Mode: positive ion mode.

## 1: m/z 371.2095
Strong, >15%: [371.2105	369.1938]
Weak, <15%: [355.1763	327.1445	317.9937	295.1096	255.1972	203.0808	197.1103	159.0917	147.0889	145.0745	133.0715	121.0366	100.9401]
Candidate ion formulas, none certain: C18H32N2O4P+, score 0.12. Observed at 4.9 min.

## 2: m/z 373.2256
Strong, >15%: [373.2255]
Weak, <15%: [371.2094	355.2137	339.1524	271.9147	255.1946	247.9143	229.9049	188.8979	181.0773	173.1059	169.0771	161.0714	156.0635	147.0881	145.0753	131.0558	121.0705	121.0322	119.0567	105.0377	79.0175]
Candidate ion formulas, none certain: C18H34N2O4P+, score 0.28. Observed at 5.0 min.

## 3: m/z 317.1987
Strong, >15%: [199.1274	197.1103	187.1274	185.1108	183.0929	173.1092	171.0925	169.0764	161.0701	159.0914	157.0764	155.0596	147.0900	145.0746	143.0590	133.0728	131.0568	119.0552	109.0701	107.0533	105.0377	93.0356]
Low-mass fragments fit 169.0764 C11H9N2+, 159.0914 C10H11N2+, 157.0764 C10H9N2+. Commonly read as 159.0914 (tryptophan immonium), though other structures fit. Observed at 5.1 min.

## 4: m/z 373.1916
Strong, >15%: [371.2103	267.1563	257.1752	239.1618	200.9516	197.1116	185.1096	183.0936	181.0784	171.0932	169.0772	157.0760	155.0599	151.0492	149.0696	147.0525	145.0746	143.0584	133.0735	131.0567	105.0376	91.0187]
Low-mass fragments fit 157.0760 C10H9N2+. Observed at 5.2 min.

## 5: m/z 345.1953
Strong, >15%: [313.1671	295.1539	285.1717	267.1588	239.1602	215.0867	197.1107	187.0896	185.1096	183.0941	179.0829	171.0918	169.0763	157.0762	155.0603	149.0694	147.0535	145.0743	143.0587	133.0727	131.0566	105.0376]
Low-mass fragments fit 171.0918 C11H11N2+, 169.0763 C11H9N2+, 157.0762 C10H9N2+. Observed at 5.3 min.

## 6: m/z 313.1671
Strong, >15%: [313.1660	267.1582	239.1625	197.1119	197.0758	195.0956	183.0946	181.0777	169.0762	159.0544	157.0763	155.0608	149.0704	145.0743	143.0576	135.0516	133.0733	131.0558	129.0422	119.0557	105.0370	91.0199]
Low-mass fragments fit 157.0763 C10H9N2+, 155.0608 C10H7N2+. Observed at 5.3 min.

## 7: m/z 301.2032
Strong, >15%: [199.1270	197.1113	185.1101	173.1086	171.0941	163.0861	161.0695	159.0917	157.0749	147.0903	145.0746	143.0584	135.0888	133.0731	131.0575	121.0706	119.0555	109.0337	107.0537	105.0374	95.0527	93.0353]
Low-mass fragments fit 159.0917 C10H11N2+. Commonly read as 159.0917 (tryptophan immonium), though other structures fit. Observed at 5.3 min.

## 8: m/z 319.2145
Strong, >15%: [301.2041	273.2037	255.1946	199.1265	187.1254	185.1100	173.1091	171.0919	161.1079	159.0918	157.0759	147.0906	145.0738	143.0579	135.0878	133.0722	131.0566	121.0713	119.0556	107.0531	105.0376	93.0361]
Mass differences fit H2O to 301.2041. Low-mass fragments fit 171.0919 C11H11N2+, 161.1079 C10H13N2+, 159.0918 C10H11N2+, 157.0759 C10H9N2+. Commonly read as 159.0918 (tryptophan immonium), though other structures fit. Observed at 5.3 min.

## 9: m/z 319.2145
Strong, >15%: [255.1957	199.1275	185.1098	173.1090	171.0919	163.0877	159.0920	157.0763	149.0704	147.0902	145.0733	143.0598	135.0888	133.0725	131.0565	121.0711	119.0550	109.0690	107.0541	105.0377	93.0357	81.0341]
Low-mass fragments fit 171.0919 C11H11N2+, 159.0920 C10H11N2+, 157.0763 C10H9N2+. Commonly read as 159.0920 (tryptophan immonium), though other structures fit. Observed at 5.4 min.

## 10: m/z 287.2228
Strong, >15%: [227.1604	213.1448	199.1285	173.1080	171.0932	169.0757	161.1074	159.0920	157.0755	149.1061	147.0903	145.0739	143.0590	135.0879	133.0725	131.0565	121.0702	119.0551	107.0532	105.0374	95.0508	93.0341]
Low-mass fragments fit 161.1074 C10H13N2+, 159.0920 C10H11N2+, 157.0755 C10H9N2+. Commonly read as 159.0920 (tryptophan immonium), though other structures fit. Observed at 5.4 min.

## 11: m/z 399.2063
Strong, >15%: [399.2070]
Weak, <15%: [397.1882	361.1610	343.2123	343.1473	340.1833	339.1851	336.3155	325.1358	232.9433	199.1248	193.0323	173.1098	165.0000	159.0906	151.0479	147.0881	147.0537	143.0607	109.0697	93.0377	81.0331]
Mass differences fit C2H4O2 to 339.1851. Low-mass fragments fit 143.0607 C9H7N2+, 81.0331 C5H5O+. Observed at 5.4 min.

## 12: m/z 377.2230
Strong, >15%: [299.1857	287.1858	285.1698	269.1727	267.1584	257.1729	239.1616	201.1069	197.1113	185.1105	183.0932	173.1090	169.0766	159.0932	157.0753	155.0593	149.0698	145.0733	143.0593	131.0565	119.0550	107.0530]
Low-mass fragments fit 169.0766 C11H9N2+. Observed at 5.5 min.

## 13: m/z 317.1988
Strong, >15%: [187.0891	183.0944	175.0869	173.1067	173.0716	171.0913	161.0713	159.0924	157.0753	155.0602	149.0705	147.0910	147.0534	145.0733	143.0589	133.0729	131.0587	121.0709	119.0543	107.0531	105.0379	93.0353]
Low-mass fragments fit 171.0913 C11H11N2+. Observed at 5.5 min.

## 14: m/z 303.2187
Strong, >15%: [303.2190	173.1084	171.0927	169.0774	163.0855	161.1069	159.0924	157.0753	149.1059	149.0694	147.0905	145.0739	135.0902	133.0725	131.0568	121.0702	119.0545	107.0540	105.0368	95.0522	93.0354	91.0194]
Low-mass fragments fit 161.1069 C10H13N2+. Observed at 5.5 min.

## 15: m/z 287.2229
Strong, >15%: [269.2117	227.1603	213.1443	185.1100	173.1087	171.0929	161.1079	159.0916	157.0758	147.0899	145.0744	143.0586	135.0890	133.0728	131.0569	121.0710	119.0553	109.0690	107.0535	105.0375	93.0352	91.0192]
Mass differences fit H2O to 269.2117. Low-mass fragments fit 161.1079 C10H13N2+, 159.0916 C10H11N2+, 157.0758 C10H9N2+. Commonly read as 159.0916 (tryptophan immonium), though other structures fit. Observed at 5.5 min.

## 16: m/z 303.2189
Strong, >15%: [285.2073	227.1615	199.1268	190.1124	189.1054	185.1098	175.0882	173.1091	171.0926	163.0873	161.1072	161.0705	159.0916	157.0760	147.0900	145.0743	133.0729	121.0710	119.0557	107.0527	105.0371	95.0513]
Mass differences fit H2O to 285.2073. Low-mass fragments fit 161.1072 C10H13N2+, 159.0916 C10H11N2+, 157.0760 C10H9N2+. Commonly read as 159.0916 (tryptophan immonium), though other structures fit. Observed at 5.5 min.

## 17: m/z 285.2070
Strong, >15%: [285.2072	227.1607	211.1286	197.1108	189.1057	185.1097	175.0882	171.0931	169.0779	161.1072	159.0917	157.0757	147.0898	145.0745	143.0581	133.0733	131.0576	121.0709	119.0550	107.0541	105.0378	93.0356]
Low-mass fragments fit 161.1072 C10H13N2+, 159.0917 C10H11N2+, 157.0757 C10H9N2+. Commonly read as 159.0917 (tryptophan immonium), though other structures fit. Observed at 5.6 min.

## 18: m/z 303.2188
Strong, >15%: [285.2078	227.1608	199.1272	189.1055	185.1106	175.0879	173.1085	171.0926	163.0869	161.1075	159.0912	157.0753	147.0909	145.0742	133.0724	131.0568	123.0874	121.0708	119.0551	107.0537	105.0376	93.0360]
Mass differences fit H2O to 285.2078. Low-mass fragments fit 161.1075 C10H13N2+, 159.0912 C10H11N2+. Commonly read as 159.0912 (tryptophan immonium), though other structures fit. Observed at 5.6 min.

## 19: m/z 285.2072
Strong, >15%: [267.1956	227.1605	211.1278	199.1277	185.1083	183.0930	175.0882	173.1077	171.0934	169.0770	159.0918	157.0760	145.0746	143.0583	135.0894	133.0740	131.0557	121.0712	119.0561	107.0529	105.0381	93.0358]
Mass differences fit H2O to 267.1956. Low-mass fragments fit 173.1077 C11H13N2+, 159.0918 C10H11N2+, 157.0760 C10H9N2+. Commonly read as 159.0918 (tryptophan immonium), though other structures fit. Observed at 5.6 min.

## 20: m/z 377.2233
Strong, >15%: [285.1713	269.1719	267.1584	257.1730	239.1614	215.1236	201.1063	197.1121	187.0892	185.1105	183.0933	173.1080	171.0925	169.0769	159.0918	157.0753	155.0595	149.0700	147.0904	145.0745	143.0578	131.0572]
Low-mass fragments fit 173.1080 C11H13N2+, 159.0918 C10H11N2+. Commonly read as 159.0918 (tryptophan immonium), though other structures fit. Observed at 5.6 min.

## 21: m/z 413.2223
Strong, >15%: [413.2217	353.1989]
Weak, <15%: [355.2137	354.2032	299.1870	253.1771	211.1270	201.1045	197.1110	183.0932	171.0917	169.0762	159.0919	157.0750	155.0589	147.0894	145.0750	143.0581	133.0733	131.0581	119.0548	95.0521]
Low-mass fragments fit 171.0917 C11H11N2+, 159.0919 C10H11N2+. Observed at 5.7 min.

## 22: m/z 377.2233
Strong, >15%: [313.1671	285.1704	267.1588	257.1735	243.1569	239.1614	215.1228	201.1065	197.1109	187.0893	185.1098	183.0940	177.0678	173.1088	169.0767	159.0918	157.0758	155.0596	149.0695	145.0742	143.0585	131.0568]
Low-mass fragments fit 159.0918 C10H11N2+, 157.0758 C10H9N2+. Commonly read as 159.0918 (tryptophan immonium), though other structures fit. Observed at 5.7 min.

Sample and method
Sample origin: Sarcophyton glaucum
MS platform: maXis
Strain: S. glaucum clade F
Extract: dichloromethane-methanol (1:1)
Method: C18 reverse phase, ESI positive, maXis
Material: soft coral crude extract
Setting: Peleliu
Latitude and longitude as deposited: 6.98 N, 134.22 E
Study: Sarcophyton coral samples from Palau
